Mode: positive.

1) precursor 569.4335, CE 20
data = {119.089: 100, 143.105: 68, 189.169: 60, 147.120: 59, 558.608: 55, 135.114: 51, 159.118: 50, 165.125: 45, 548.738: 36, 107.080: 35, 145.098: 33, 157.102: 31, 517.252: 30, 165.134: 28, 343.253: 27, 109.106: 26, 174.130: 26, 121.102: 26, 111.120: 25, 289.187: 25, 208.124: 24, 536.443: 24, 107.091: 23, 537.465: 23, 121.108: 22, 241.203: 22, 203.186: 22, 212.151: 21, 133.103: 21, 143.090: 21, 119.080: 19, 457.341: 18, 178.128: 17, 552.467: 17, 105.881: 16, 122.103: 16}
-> Tentative composition C40H57O2+. This spectrum alone may not be enough to confirm it. Some main peaks are unassigned, so the spectrum may be mixed. RT = 6.2 min

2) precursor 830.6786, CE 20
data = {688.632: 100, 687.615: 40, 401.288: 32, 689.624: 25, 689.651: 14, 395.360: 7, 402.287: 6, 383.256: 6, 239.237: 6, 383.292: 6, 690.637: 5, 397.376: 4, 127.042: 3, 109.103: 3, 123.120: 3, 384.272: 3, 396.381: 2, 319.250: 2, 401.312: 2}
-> The ion is C51H92NO7+. A better scan would help confirm this. Confidence 0.97. RT = 6.1 min.
Fragment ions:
  689.651 C45H85O4+ loss of C6H7NO3
  688.632 C48H82NO+ loss of C3H10O6
  402.287 C21H40NO6+
  383.292 C26H39O2+
  383.256 C25H35O3+
  239.237 C16H31O+

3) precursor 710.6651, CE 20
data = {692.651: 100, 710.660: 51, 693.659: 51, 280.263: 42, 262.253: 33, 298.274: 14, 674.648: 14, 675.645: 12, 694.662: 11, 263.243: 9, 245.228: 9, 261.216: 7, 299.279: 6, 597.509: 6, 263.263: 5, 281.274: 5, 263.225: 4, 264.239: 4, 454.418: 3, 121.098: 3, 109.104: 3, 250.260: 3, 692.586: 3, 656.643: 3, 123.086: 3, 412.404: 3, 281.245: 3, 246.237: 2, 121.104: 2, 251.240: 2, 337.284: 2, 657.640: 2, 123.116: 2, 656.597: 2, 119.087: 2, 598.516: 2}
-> C44H88NO5+; most likely C44H87NO5 as [M+H]+. No structure assigned. Confidence 0.96. RT = 6.2 min.
Fragment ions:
  710.660 C44H88NO5+ (precursor)
  692.651 C44H86NO4+ loss of H2O
  674.648 C44H84NO3+ loss of 2 H2O
  298.274 C18H36NO2+
  280.263 C18H34NO+
  262.253 C18H32N+
  245.228 C18H29+

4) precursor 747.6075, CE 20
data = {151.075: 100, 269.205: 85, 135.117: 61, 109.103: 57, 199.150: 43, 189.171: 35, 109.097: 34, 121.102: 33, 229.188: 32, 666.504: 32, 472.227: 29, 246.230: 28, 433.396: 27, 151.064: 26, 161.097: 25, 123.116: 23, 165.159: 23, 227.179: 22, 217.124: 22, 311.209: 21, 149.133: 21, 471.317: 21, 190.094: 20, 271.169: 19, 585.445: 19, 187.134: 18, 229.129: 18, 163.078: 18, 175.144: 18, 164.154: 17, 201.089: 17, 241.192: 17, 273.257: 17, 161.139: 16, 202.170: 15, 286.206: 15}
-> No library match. No formula scored well. Low-mass fragments fit 161.139 C6H17N4O+, 149.133 C11H17+, 121.102 C9H13+. RT = 6.1 min

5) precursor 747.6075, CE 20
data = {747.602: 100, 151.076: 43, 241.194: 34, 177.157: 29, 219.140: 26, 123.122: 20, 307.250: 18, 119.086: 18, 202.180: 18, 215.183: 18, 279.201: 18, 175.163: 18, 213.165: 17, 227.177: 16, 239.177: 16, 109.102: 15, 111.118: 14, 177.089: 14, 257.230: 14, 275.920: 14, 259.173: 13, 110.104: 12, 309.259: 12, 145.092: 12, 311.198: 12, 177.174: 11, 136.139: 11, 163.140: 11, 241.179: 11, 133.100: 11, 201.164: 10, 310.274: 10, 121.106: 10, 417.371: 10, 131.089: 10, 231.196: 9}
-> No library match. No formula scored well. Low-mass fragments fit 111.118 C8H15+, 109.102 C8H13+. RT = 6.1 min

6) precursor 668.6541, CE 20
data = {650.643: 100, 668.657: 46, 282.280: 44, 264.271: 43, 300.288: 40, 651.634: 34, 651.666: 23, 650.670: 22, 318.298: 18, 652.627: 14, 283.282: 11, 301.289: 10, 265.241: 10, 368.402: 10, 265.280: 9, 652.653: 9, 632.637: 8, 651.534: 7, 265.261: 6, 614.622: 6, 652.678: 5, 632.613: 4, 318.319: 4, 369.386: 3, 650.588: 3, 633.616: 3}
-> Tentatively the lipid Cer 42:0;O3 (C42H85NO4, [M+H]+). A better scan would help confirm this. Confidence 0.54. RT = 6.1 min.
Fragment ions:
  668.657 C42H86NO4+ (precursor)
  652.627 C41H82NO4+ loss of CH4
  651.634 C42H83O4+ loss of NH3
  650.643 C42H84NO3+ loss of H2O
  632.637 C42H82NO2+ loss of 2 H2O
  614.622 C42H80NO+ loss of 3 H2O
  318.298 C18H40NO3+
  300.288 C18H38NO2+
  282.280 C18H36NO+
  264.271 C18H34N+

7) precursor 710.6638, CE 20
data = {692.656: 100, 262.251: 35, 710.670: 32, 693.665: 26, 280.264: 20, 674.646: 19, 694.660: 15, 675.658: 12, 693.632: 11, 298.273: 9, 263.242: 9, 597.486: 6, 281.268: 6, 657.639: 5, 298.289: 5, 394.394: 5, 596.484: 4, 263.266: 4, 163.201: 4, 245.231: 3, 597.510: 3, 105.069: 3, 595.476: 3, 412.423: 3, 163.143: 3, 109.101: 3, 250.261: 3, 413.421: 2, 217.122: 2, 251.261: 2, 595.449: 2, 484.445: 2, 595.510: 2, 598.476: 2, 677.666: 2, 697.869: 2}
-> C44H88NO5+; most likely C44H87NO5 as [M+H]+. No structure assigned. Likely class: Sphingolipids. Confidence 0.94. RT = 6.2 min.
Fragment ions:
  710.670 C44H88NO5+ (precursor)
  693.632 C44H85O5+ loss of NH3
  692.656 C44H86NO4+ loss of H2O
  674.646 C44H84NO3+ loss of 2 H2O
  657.639 C41H85O5+ loss of C3H3N
  298.273 C18H36NO2+
  280.264 C18H34NO+
  262.251 C18H32N+

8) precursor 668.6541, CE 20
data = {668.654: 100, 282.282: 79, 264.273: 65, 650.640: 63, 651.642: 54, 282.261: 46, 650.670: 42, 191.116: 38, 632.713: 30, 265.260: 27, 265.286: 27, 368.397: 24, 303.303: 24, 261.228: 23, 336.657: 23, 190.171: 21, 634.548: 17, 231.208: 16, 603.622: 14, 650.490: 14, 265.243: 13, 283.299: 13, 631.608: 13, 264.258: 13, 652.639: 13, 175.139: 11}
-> Tentatively the lipid Cer 42:0;O3 (C42H85NO4, [M+H]+). RT = 6.2 min

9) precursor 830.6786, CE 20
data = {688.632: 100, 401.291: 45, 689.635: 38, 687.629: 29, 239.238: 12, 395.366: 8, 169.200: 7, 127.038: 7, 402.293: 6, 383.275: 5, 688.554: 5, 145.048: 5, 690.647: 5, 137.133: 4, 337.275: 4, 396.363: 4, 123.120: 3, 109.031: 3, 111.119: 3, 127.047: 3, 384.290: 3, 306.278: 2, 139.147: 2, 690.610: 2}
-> The ion is C51H92NO7+. Likely class: Steroids and steroid derivatives. A better scan would help confirm this. Confidence 0.97. RT = 6.1 min.
Fragment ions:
  688.632 C48H82NO+ loss of C3H10O6
  688.554 C42H74NO6+ loss of C9H18O
  687.629 C45H83O4+ loss of C6H9NO3
  401.291 C22H41O6+
  395.366 C29H47+
  337.275 C21H37O3+
  239.238 C16H31O+
  145.048 C6H9O4+
  137.133 C10H17+
  127.038 C6H7O3+

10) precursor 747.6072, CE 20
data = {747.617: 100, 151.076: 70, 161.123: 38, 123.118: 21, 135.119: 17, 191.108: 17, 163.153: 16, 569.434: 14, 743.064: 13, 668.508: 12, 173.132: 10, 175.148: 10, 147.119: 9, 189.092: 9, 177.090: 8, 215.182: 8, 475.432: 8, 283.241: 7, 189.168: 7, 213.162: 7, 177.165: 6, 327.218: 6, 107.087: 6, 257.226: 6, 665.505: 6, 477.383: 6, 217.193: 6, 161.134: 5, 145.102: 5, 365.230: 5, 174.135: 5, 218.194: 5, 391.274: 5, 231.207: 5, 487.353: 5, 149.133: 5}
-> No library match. No formula scored well. Low-mass fragments fit 123.118 C9H15+, 107.087 C8H11+. RT = 6.1 min

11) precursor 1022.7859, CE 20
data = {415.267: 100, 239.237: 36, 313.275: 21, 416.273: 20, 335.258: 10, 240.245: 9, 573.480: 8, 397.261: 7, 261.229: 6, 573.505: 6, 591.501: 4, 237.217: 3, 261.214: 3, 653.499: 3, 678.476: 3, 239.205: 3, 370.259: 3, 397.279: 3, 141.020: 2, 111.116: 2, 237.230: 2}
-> [M+NH4]+ of C59H104O12; a weak lead is CCC=CCC=CCC=CCCCCCCCC(=O)OCC(COC1OC(C(=O)O)C(O)C(O)C1OC(=O)CCCCCCCCCCCCCCC)OC(=O)CCCCCCCCCCCCCCC or something close to it. Confidence 0.61. RT = 6.2 min.
Ranked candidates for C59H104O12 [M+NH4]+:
  CCC=CCC=CCC=CCCCCCCCC(=O)OCC(COC1OC(C(=O)O)C(O)C(O)C1OC(=O)CCCCCCCCCCCCCCC)OC(=O)CCCCCCCCCCCCCCC, p=61%
  other, p=39%
Fragment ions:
  591.501 C37H67O5+
  573.505 C34H69O6+
  335.258 C21H35O3+
  313.275 C19H37O3+
  239.237 C16H31O+

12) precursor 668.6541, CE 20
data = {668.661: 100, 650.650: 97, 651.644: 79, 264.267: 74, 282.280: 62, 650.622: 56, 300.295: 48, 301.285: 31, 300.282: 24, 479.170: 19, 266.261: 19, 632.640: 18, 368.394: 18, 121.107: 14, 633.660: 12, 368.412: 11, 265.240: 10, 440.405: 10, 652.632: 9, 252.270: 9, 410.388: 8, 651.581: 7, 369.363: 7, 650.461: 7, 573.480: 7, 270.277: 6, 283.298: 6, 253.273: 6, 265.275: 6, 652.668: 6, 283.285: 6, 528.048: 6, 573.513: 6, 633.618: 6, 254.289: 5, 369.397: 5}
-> Tentatively the lipid Cer 42:0;O3 (C42H85NO4, [M+H]+). Confidence 0.60. RT = 6.2 min.
Fragment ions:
  668.661 C42H86NO4+ (precursor)
  650.650 C42H84NO3+ loss of H2O
  633.618 C42H81O3+ loss of H2O + NH3
  632.640 C42H82NO2+ loss of 2 H2O
  440.405 C27H54NO3+
  283.298 C19H39O+
  282.280 C18H36NO+
  270.277 C17H36NO+
  264.267 C18H34N+
  252.270 C17H34N+

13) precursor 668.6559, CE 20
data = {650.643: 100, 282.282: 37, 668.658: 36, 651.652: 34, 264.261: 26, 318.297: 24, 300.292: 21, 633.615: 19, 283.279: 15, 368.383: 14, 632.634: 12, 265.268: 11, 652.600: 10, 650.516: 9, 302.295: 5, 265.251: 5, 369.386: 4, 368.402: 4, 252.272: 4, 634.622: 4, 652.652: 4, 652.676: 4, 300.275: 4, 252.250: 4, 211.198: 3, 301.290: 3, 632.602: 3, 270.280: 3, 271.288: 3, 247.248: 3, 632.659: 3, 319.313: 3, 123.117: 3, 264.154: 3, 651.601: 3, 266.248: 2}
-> Likely the lipid Cer 42:0;O3 (C42H85NO4, [M+H]+). Confidence 0.72. RT = 6.2 min.
Fragment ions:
  668.658 C42H86NO4+ (precursor)
  650.643 C42H84NO3+ loss of H2O
  633.615 C42H81O3+ loss of H2O + NH3
  632.634 C42H82NO2+ loss of 2 H2O
  318.297 C18H40NO3+
  300.292 C18H38NO2+
  282.282 C18H36NO+
  265.251 C18H33O+

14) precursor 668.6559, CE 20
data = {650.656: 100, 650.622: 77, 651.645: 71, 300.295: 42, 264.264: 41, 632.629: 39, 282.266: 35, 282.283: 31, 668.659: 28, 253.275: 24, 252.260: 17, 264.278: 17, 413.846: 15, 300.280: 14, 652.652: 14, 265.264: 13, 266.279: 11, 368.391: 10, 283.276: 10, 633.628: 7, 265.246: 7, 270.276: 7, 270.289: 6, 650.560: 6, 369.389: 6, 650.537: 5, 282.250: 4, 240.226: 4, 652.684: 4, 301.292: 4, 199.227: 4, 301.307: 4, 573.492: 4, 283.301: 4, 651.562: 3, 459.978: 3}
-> Tentative composition C42H86NO4+. Some main peaks are unassigned, so the spectrum may be mixed. RT = 6.2 min

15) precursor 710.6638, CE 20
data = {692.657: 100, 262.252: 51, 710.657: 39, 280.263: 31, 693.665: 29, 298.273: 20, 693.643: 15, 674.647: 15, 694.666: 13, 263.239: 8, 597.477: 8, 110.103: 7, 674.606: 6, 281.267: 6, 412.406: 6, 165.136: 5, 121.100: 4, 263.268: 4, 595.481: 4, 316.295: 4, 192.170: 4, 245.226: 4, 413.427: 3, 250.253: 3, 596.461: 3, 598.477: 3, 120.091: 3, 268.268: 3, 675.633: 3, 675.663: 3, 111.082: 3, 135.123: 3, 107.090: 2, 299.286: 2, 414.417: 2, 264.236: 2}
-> C44H88NO5+; most likely C44H87NO5 as [M+H]+. No structure assigned. Confidence 0.95. RT = 6.2 min.
Fragment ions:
  693.643 C44H85O5+ loss of NH3
  692.657 C44H86NO4+ loss of H2O
  674.647 C44H84NO3+ loss of 2 H2O
  298.273 C18H36NO2+
  280.263 C18H34NO+
  263.239 C18H31O+
  262.252 C18H32N+
  121.100 C9H13+

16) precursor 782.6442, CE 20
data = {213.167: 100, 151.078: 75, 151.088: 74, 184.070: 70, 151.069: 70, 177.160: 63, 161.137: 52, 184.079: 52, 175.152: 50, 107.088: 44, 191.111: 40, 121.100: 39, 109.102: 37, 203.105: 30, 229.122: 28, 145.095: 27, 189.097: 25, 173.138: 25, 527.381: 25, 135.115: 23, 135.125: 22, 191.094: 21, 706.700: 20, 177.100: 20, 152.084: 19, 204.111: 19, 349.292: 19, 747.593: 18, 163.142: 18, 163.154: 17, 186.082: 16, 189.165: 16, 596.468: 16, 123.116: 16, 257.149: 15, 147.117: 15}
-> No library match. No formula scored well. Low-mass fragments fit 163.154 C6H19N4O+, 147.117 C11H15+, 109.102 C8H13+. RT = 6.2 min

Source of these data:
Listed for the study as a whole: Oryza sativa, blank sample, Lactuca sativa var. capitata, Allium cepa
Mass spectrometer: Waters Xevo G2 Q-Tof
Sample metadata: organism: Cucumis melo var. cantalupo; growth med: soil (promix and vermiculite); tissue: leaf, stem
Title: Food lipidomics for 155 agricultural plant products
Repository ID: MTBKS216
